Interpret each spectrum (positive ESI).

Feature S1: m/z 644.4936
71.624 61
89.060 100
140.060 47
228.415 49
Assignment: The ion is C32H70NO11+. This scan alone may not settle the call. Some main peaks are unassigned, so the spectrum may be mixed. Observed at 0.8 min. Energy setting: 50.

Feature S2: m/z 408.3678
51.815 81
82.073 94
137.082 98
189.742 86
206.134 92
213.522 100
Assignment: The ion is C22H50NO5+. This scan alone may not settle the call. Some main peaks are unassigned, so the spectrum may be mixed. Observed at 0.8 min. Energy setting: 50.

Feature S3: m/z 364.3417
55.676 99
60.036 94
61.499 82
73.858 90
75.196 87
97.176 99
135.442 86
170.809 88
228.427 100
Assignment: Ion formula probably C20H46NO4+. This scan alone may not settle the call. Some main peaks are unassigned, so the spectrum may be mixed. The spectrum may be mixed. Observed at 0.8 min. Energy setting: 50.

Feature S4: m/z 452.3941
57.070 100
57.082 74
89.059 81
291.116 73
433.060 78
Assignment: The ion is C24H54NO6+. This scan alone may not settle the call. Some main peaks are unassigned, so the spectrum may be mixed. Observed at 0.8 min. Energy setting: 50.

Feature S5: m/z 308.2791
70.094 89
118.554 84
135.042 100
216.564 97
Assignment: The ion is C16H38NO4+. This scan alone may not settle the call. Some main peaks are unassigned, so the spectrum may be mixed. Observed at 0.8 min. Energy setting: 50.

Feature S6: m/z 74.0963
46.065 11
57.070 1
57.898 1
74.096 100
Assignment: The ion is C4H12N+. Class: Organonitrogen compounds. May be an in-source fragment. Observed at 0.8 min. Energy setting: 50.
Assigned peaks: 74.096 C4H12N+ (precursor) | 57.070 C4H9+ loss of NH3 | 46.065 C2H8N+ loss of C2H4

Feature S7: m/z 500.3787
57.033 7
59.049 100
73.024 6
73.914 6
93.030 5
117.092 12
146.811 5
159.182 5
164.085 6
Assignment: [M+NH4]+ of C24H50O9; best candidate, uncertain: PPG (8), CC(O)COC(C)COC(C)COC(C)COC(C)COC(C)COC(C)COC(C)CO. Observed at 0.8 min. Energy setting: 50.
Structure candidates for C24H50O9 [M+NH4]+, most likely first: PPG (8), CC(O)COC(C)COC(C)COC(C)COC(C)COC(C)COC(C)COC(C)CO (0.69) | CC(O)COC(C)COC(C)COC(C)COCC(C)OCC(C)OCC(C)OCC(C)O (0.06) | none of these (0.25)
Assigned peaks: 117.092 C6H13O2+ | 59.049 C3H7O+ | 57.033 C3H5O+

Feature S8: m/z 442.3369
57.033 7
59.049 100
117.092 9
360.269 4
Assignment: [M+NH4]+ of C21H44O8; best candidate, uncertain: PPG (7), CC(O)COC(C)COC(C)COC(C)COC(C)COC(C)COC(C)CO. Class: Organooxygen compounds. Observed at 0.8 min. Energy setting: 50.
Structure candidates for C21H44O8 [M+NH4]+, most likely first: PPG (7), CC(O)COC(C)COC(C)COC(C)COC(C)COC(C)COC(C)CO (0.64) | none of these (0.36)
Assigned peaks: 117.092 C6H13O2+ | 59.049 C3H7O+ | 57.033 C3H5O+

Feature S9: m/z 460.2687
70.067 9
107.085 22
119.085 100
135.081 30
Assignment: Ion formula probably C26H38NO6+. This scan alone may not settle the call. Observed at 0.8 min. Energy setting: 50.
Assigned peaks: 135.081 C9H11O+ | 119.085 C9H11+ | 107.085 C8H11+

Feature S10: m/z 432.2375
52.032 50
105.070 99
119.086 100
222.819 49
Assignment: Ion formula probably C24H34NO6+. Observed at 0.8 min. Energy setting: 50.
Assigned peaks: 119.086 C9H11+ | 105.070 C8H9+

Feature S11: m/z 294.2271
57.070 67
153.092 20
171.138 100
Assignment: Ion formula probably C14H32NO5+. Some main peaks are unassigned, so the spectrum may be mixed. Observed at 0.8 min. Energy setting: 50.

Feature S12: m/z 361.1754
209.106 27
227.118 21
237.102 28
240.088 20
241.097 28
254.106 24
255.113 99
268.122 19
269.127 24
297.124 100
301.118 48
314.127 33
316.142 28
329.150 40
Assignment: C19H25N2O5+; most likely C19H24N2O5 as [M+H]+. No structure assigned. Observed at 0.8 min. Energy setting: 50.
Assigned peaks: 329.150 C18H21N2O4+ loss of CH4O | 316.142 C17H20N2O4+• | 301.118 C16H17N2O4+ loss of C3H8O | 297.124 C17H17N2O3+ loss of C2H8O2 | 255.113 C15H15N2O2+ | 254.106 C15H14N2O2+• | 241.097 C14H13N2O2+ | 240.088 C14H12N2O2+• | 227.118 C14H15N2O+

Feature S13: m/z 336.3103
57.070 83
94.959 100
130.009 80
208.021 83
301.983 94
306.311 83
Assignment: The ion is C18H42NO4+. This scan alone may not settle the call. Some main peaks are unassigned, so the spectrum may be mixed. Observed at 0.8 min. Energy setting: 50.

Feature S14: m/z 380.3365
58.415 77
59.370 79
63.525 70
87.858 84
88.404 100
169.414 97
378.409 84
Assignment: Ion formula probably C20H46NO5+. This scan alone may not settle the call. Some main peaks are unassigned, so the spectrum may be mixed. Observed at 0.8 min. Energy setting: 50.

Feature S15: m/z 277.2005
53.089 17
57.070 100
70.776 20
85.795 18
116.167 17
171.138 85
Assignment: The ion is C14H29O5+. Observed at 0.8 min. Energy setting: 50.
Structure candidates for C14H28O5 [M+H]+, most likely first: 2-[2-(2-hydroxyethoxy)ethoxy]ethyl 2-ethylhexanoate, CCCCC(CC)C(=O)OCCOCCOCCO (0.13) | 2-[2-(2-hydroxyethoxy)ethoxy]ethyl octanoate, CCCCCCCC(=O)OCCOCCOCCO (0.05) | 2-[2-(2-hydroxyethoxy)ethoxy]ethyl 6-methylheptanoate, CC(C)CCCCC(=O)OCCOCCOCCO (0.04) | none of these (0.78)
Assigned peaks: 171.138 C10H19O2+ | 57.070 C4H9+

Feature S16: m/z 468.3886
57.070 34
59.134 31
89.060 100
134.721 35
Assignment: Tentatively Hexaethylene glycol monododecyl ether, CCCCCCCCCCCCOCCOCCOCCOCCOCCOCCO or a related isomer (C24H50O7, [M+NH4]+). This scan alone may not settle the call. Observed at 0.8 min. Energy setting: 50.
Structure candidates for C24H50O7 [M+NH4]+, most likely first: Hexaethylene glycol monododecyl ether, CCCCCCCCCCCCOCCOCCOCCOCCOCCOCCO (0.20) | none of these (0.80)
Assigned peaks: 57.070 C4H9+

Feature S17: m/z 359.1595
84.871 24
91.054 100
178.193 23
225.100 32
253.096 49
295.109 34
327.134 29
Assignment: Ion formula probably C19H23N2O5+. This scan alone may not settle the call. Observed at 0.8 min. Energy setting: 50.
Structure candidates for C19H22N2O5 [M+H]+, most likely first: COC(=O)C1=C(C)NC(C)=C(C(=O)OC)C1c1ccc(NC(C)=O)cc1 (0.25) | COC(=O)C1=C(C)N=C(C)C(C(=O)OC)C1c1ccc(NC(C)=O)cc1 (0.06) | none of these (0.69)
Assigned peaks: 327.134 C18H19N2O4+ loss of CH4O | 253.096 C15H13N2O2+ | 225.100 C11H15NO4+• | 91.054 C7H7+

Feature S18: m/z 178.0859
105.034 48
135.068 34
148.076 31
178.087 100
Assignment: C10H12NO2+; most likely C10H11NO2 as [M+H]+. No structure assigned. Observed at 0.8 min. Energy setting: 50.
Assigned peaks: 178.087 C10H12NO2+ (precursor) | 148.076 C9H10NO+ loss of CH2O | 135.068 C8H9NO+• | 105.034 C7H5O+ loss of C3H7NO

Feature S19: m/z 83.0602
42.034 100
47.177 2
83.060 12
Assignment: The ion is C4H7N2+. This scan alone may not settle the call. Observed at 0.8 min. Energy setting: 50.
Assigned peaks: 83.060 C4H7N2+ (precursor) | 42.034 C2H4N+ loss of C2H3N

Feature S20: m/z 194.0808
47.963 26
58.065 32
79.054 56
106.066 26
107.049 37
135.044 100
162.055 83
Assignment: C10H12NO3+; most likely C10H11NO3 as [M+H]+. No structure assigned. The spectrum may be mixed. Observed at 0.8 min. Energy setting: 50.
Assigned peaks: 162.055 C9H8NO2+ loss of CH4O | 135.044 C8H7O2+ loss of C2H5NO | 107.049 C7H7O+ loss of C3H5NO2 | 79.054 C6H7+ | 58.065 C3H8N+

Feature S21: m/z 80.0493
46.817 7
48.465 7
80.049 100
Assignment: The ion is C5H6N+. May be an in-source fragment. Observed at 0.8 min. Energy setting: 50.

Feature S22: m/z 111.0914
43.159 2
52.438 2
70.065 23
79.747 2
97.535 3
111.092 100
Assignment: The ion is C6H11N2+. This scan alone may not settle the call. Observed at 0.8 min. Energy setting: 50.
Assigned peaks: 111.092 C6H11N2+ (precursor) | 70.065 C4H8N+ loss of C2H3N

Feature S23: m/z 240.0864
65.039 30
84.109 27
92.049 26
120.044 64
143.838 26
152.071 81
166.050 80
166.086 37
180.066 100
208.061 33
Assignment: C11H14NO5+; most likely C11H13NO5 as [M+H]+. No structure assigned. Observed at 0.8 min. Energy setting: 50.
Assigned peaks: 208.061 C10H10NO4+ loss of CH4O | 180.066 C9H10NO3+ loss of C2H4O2 | 166.086 C9H12NO2+ loss of C2H2O3 | 166.050 C8H8NO3+ loss of C3H6O2 | 152.071 C8H10NO2+ loss of C3H4O3 | 120.044 C7H6NO+ | 92.049 C6H6N+ | 65.039 C5H5+

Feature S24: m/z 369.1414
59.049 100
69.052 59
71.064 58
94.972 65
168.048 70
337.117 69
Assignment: The ion is C18H22N2NaO5+. Another ion of the same compound would help confirm this. Some main peaks are unassigned, so the spectrum may be mixed. Observed at 0.8 min. Energy setting: 50.

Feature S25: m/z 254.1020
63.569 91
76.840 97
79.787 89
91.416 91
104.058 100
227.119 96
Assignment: The ion is C12H16NO5+. This scan alone may not settle the call. Some main peaks are unassigned, so the spectrum may be mixed. Observed at 0.8 min. Energy setting: 50.

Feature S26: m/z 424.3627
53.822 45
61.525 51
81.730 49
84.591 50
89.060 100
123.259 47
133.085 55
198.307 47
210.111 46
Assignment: Likely Laureth-5, CCCCCCCCCCCCOCCOCCOCCOCCOCCO or a close isomer (C22H46O6, [M+NH4]+). Some main peaks are unassigned, so the spectrum may be mixed. Observed at 0.8 min. Energy setting: 50.

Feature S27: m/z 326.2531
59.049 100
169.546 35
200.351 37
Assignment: [M+NH4]+ of C15H32O6, probably PPG (5), CC(O)COC(C)COC(C)COC(C)COC(C)CO. Another ion of the same compound would help confirm this. Observed at 0.8 min. Energy setting: 50.
Assigned peaks: 59.049 C3H7O+

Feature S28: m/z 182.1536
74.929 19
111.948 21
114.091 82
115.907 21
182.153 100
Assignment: C11H20NO+; most likely C11H19NO as [M+H]+. No structure assigned. Observed at 0.8 min. Energy setting: 50.
Assigned peaks: 182.153 C11H20NO+ (precursor) | 114.091 C6H12NO+ loss of C5H8

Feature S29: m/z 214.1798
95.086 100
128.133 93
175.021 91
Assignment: The ion is C12H24NO2+. Observed at 0.9 min. Energy setting: 50.

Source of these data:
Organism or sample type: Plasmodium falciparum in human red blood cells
Instrument: Thermo Orbitrap Exploris 240
Strain: PfD7-GFP
Time: 8 h
Dose: 41 µM
Health: infected
Material: red blood cells
Sample: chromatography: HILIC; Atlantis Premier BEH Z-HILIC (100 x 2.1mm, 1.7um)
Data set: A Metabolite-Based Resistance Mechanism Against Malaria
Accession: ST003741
